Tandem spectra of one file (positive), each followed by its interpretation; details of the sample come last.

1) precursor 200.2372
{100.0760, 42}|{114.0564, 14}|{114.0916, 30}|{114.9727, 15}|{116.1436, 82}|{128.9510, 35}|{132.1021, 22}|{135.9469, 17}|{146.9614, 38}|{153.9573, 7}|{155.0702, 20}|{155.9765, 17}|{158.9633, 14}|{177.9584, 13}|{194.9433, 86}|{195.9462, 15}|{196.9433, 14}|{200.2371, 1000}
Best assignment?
Tentative composition C13H30N+. A better scan would help confirm this. Retention 1.4 min.

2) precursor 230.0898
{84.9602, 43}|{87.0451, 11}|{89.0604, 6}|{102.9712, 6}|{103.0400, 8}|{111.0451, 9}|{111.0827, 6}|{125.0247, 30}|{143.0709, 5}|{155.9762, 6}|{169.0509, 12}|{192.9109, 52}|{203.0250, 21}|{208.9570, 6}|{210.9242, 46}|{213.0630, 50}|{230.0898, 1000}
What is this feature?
Ion formula C10H13N3NaO2+; adduct and structure open. This ion alone may not settle the call. Retention 1.4 min.

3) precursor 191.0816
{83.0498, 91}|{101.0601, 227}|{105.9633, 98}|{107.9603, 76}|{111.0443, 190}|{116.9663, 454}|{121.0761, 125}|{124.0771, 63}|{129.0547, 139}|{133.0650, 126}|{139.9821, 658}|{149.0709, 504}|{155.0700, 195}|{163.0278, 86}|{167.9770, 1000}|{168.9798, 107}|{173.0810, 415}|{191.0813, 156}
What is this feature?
Likely inorganic or metal-containing ion. A better scan would help confirm this. Retention 1.4 min.

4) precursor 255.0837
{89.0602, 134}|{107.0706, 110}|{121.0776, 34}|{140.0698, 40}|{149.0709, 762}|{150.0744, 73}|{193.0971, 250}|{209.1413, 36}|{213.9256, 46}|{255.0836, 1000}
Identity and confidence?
Tentative composition C10H16NaO6+. This ion alone may not settle the call. Retention 1.4 min.

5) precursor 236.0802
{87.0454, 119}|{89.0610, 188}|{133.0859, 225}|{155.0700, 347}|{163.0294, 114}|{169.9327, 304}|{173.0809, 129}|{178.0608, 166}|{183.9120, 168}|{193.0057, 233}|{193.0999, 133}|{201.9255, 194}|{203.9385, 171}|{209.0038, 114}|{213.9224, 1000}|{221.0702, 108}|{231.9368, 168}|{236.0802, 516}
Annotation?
Low-mass fragments fit 89.0610 C4H9O2+, 87.0454 C4H7O2+. Often a marker: 89.0610 (polyethylene glycol unit); isomers are possible. Retention 1.5 min.

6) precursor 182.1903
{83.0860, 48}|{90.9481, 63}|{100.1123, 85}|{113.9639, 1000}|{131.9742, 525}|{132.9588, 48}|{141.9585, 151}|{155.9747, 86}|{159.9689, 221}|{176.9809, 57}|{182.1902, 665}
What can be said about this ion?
Ion formula C12H24N+; adduct and structure open. Some main peaks are unassigned, so the spectrum may be mixed. Retention 1.5 min.

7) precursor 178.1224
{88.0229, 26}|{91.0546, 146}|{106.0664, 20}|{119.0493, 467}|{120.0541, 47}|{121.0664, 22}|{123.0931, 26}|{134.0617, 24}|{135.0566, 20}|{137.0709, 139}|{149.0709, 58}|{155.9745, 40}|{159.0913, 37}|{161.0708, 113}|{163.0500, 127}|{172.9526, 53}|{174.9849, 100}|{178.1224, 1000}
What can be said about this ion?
Tentative composition C11H16NO+. Retention 1.5 min.

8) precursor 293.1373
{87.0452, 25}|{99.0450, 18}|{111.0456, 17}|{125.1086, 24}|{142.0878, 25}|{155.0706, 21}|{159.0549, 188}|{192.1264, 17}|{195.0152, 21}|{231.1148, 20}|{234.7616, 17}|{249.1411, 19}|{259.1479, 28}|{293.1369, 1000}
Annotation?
C15H18N4NaO+; most likely C15H18N4O as [M+Na]+. No structure assigned. Class: Benzene and substituted derivatives. This ion alone may not settle the call. Retention 1.5 min.
Peak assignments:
  125.1086 C7H13N2+
  293.1369 precursor

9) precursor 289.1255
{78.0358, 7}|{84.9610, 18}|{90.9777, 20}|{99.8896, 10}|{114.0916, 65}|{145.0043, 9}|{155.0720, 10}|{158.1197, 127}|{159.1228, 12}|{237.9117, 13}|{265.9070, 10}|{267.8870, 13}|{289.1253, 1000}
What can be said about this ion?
Tentative composition C11H22NaO7+. This ion alone may not settle the call. Retention 1.5 min.

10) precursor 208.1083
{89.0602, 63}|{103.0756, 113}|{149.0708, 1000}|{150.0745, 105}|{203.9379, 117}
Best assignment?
C10H14N3O2+; most likely C10H13N3O2 as [M+H]+. No structure assigned. Retention 1.6 min.
Peak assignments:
  103.0756 C5H11O2+
  149.0708 C8H9N2O+

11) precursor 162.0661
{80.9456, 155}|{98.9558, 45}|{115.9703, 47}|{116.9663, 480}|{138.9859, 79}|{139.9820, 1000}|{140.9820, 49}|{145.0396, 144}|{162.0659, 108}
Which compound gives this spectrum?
Tentative composition C8H8N3O+. Some main peaks are unassigned, so the spectrum may be mixed. Retention 1.6 min.

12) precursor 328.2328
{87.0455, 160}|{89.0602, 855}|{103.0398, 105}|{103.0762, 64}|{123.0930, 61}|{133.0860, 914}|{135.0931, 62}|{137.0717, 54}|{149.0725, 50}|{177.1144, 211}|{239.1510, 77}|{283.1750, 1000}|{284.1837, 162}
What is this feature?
[M+NH4]+ of C14H30O7; best candidate, uncertain: CCOCCOCCOCCOCCOCCOCCO. Class: Organooxygen compounds. Retention 1.6 min.
Chance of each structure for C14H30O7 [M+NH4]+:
  0.61 CCOCCOCCOCCOCCOCCOCCO
  0.39 something else
Peak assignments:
  87.0455 C4H7O2+
  89.0602 C4H9O2+
  103.0398 C4H7O3+
  103.0762 C5H11O2+
  177.1144 C8H17O4+
  239.1510 C10H23O6+
  283.1750 C12H27O7+

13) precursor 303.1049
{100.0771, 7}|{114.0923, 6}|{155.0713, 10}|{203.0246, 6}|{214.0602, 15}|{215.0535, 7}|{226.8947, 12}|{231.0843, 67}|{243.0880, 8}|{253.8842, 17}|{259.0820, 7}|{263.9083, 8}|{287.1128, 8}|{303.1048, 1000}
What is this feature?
Tentative composition C11H20NaO8+. Retention 1.6 min.
Peak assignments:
  231.0843 C8H16NaO6+
  243.0880 C11H15O6+
  303.1048 precursor

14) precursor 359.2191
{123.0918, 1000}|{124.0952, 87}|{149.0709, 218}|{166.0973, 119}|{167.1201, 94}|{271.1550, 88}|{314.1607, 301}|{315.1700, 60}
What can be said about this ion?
Tentative composition C18H27N6O2+. Retention 1.6 min.
Peak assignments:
  123.0918 C7H11N2+
  149.0709 C8H9N2O+
  166.0973 C8H12N3O+
  167.1201 C9H15N2O+
  271.1550 C15H19N4O+
  314.1607 C16H20N5O2+

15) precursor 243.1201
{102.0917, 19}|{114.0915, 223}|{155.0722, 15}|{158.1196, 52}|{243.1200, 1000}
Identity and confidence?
Ion formula C10H20NaO5+; adduct and structure open. This ion alone may not settle the call. Retention 1.6 min.

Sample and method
Organism: Homo sapiens
Instrument: Q Exactive
Study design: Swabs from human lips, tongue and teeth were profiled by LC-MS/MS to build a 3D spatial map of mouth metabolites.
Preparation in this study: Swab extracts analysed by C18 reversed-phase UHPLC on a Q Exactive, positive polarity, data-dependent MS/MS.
Method: C18 RP-UHPLC, Q Exactive, positive mode
Material: mouth swab
Dataset: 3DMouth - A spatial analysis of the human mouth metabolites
Tags: Human, Swab, Mouth, Teeth
MassIVE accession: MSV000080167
